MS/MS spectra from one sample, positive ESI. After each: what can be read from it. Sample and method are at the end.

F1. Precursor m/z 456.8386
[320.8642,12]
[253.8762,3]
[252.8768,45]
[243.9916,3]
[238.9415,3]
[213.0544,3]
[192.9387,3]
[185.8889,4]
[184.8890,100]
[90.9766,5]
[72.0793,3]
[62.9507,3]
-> Likely inorganic or metal-containing ion. Estimated probability 0.80. Eluted at 8.5 min.

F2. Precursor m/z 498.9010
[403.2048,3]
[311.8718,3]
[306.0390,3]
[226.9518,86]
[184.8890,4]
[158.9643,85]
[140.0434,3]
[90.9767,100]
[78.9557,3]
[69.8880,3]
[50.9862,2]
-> Likely salt cluster ion: C7H3O10F6Na6+. Estimated probability 0.96. Eluted at 8.5 min.

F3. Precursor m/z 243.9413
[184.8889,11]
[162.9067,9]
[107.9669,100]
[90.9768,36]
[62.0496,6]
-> Likely inorganic or metal-containing ion. Estimated probability 0.80. Eluted at 8.5 min.

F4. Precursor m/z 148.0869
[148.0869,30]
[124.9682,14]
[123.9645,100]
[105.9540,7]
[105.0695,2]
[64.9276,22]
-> Ion formula C8H10N3+; adduct and structure open. Another ion of the same compound would help confirm this. Some main peaks are unassigned, so the spectrum may be mixed. Eluted at 8.8 min.

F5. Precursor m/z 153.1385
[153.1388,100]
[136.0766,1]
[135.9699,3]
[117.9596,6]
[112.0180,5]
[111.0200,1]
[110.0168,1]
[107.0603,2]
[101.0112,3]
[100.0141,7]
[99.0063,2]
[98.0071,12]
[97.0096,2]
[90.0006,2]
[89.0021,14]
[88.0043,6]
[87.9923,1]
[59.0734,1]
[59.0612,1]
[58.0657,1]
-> Ion formula probably C9H17N2+. A better scan would help confirm this. Eluted at 8.9 min.

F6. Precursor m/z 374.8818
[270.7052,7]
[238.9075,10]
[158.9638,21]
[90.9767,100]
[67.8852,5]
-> Likely inorganic or metal-containing ion. Estimated probability 0.80. Eluted at 8.8 min.

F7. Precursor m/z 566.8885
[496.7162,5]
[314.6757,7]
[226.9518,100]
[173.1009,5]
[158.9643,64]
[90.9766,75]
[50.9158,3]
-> Likely inorganic or metal-containing ion. Estimated probability 0.80. Eluted at 8.5 min.

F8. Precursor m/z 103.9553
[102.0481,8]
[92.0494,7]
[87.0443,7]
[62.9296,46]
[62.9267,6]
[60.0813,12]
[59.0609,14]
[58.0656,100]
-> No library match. No confident formula. Eluted at 8.6 min.

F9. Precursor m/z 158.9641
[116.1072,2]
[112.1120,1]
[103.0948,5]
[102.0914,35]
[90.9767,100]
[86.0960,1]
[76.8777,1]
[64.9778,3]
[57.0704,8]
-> Likely inorganic or metal-containing ion. Estimated probability 0.80. Eluted at 8.6 min.

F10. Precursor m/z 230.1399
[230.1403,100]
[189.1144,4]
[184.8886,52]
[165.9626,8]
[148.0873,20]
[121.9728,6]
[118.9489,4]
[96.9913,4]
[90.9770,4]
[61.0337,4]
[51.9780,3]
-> Ion formula probably C12H16N5+. Another ion of the same compound would help confirm this. Eluted at 8.6 min.

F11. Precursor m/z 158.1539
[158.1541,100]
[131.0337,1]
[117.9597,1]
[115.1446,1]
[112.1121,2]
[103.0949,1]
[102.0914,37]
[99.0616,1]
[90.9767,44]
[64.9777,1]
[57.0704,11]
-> C9H20NO+; most likely C9H19NO as [M+H]+. No structure assigned. Estimated probability 0.90. Eluted at 8.5 min.
Peak assignments: 57.0704 C4H9+ (loss of C5H11NO); 102.0914 C5H12NO+ (loss of C4H8); 112.1121 C7H14N+ (loss of C2H6O); 158.1541 C9H20NO+ precursor

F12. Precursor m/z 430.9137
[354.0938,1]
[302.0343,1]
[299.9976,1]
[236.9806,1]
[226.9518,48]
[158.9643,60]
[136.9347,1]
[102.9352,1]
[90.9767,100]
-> Likely salt cluster ion: C6H6O12Na7+. Estimated probability 0.84. Eluted at 9.0 min.

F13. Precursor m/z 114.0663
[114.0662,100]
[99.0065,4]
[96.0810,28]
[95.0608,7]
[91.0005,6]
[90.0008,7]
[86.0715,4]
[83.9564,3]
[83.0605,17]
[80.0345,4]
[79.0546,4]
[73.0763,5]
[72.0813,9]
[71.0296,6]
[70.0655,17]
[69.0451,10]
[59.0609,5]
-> Ion formula probably C4H8N3O+. Eluted at 8.6 min.

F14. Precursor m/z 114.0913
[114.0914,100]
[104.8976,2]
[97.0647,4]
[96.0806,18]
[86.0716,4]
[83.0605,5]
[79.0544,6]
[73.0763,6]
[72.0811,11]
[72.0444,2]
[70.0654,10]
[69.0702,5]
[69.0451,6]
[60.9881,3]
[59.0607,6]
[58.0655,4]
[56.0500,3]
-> C6H12NO+; most likely C6H11NO as [M+H]+. No structure assigned. Estimated probability 0.76. Eluted at 8.8 min.
Possible structures for C6H11NO [M+H]+ (probability): 25% Caprolactam, OC1=NCCCCC1; 6% 3-iminohexan-2-one, CCCC(=N)C(C)=O; 69% not listed
Peak assignments: 56.0500 C3H6N+ (loss of C3H6O); 58.0655 C3H8N+ (loss of C3H4O); 69.0702 C5H9+ (loss of CH3NO); 70.0654 C4H8N+ (loss of C2H4O); 72.0444 C3H6NO+ (loss of C3H6); 72.0811 C4H10N+ (loss of C2H2O); 79.0544 C6H7+ (loss of H2O + NH3); 96.0806 C6H10N+ (loss of H2O); 97.0647 C6H9O+ (loss of NH3); 114.0914 C6H12NO+ precursor

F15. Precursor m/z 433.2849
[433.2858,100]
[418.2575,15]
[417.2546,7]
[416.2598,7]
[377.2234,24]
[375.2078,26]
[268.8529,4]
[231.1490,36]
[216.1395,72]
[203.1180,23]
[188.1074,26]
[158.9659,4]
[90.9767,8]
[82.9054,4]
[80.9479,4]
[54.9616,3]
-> Likely CCOc1ccc2c(c1)C(C)=CC(C)(C)N2c1cc(OCC)cc2c1NC(C)(C)C=C2C (C28H36N2O2, [M+H]+). Estimated probability 0.77. Eluted at 8.5 min.
Possible structures for C28H36N2O2 [M+H]+ (probability): 77% CCOc1ccc2c(c1)C(C)=CC(C)(C)N2c1cc(OCC)cc2c1NC(C)(C)C=C2C; 4% CCOc1ccc2c(c1)C(C)=CC(C)(C)N2c1c(OCC)ccc2c1C(C)=CC(C)(C)N2; 19% not listed
Peak assignments: 188.1074 C12H14NO+; 203.1180 C12H15N2O+; 216.1395 C14H18NO+; 231.1490 C14H19N2O+; 375.2078 C24H27N2O2+ (loss of C4H10); 377.2234 C24H29N2O2+ (loss of C4H8); 416.2598 C28H34NO2+ (loss of NH3); 417.2546 C27H33N2O2+ (loss of CH4); 433.2858 C28H37N2O2+ precursor

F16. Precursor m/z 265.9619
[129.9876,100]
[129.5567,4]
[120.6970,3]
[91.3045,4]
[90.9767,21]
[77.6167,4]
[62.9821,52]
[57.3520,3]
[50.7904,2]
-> Likely inorganic or metal-containing ion. Estimated probability 0.80. Eluted at 8.7 min.

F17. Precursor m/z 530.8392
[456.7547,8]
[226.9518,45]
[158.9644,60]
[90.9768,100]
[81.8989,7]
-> Likely salt cluster ion: C5H9O12Cl2Na7K+. Estimated probability 0.85. Eluted at 9.0 min.

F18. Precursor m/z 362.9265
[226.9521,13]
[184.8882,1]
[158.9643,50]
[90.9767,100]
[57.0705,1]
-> Likely salt cluster ion: C5H5O10Na6+. Estimated probability 0.94. Eluted at 8.6 min.

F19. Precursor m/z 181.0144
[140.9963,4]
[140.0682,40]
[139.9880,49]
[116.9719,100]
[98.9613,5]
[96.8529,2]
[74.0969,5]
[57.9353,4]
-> Likely inorganic or metal-containing ion. Estimated probability 0.80. Eluted at 8.9 min.

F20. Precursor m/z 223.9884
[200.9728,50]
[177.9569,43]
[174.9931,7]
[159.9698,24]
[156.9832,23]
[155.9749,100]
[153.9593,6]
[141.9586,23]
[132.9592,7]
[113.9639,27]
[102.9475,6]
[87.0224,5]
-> Likely inorganic or metal-containing ion. Estimated probability 0.80. Eluted at 8.8 min.

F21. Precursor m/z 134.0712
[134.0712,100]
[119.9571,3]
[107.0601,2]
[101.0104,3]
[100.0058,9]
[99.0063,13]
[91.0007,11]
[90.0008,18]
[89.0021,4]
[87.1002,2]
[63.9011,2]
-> Ion formula probably C7H8N3+. A better scan would help confirm this. Eluted at 8.9 min.

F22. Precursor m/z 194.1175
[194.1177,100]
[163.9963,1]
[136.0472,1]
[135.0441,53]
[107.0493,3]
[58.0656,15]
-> Tentatively (4-carboxyphenyl)methyl-trimethylazanium, C[N+](C)(C)Cc1ccc(C(=O)O)cc1 (C11H16NO2, [M]+). Estimated probability 0.58. Eluted at 9.0 min.
Possible structures for C11H16NO2 [M]+ (probability): 58% (4-carboxyphenyl)methyl-trimethylazanium, C[N+](C)(C)Cc1ccc(C(=O)O)cc1; 6% (3-carboxyphenyl)methyl-trimethylazanium, C[N+](C)(C)Cc1cccc(C(=O)O)c1; 36% not listed
Peak assignments: 58.0656 C3H8N+ (loss of C8H8O2); 107.0493 C7H7O+ (loss of C4H9NO); 135.0441 C8H7O2+ (loss of C3H9N); 194.1177 C11H16NO2+ precursor
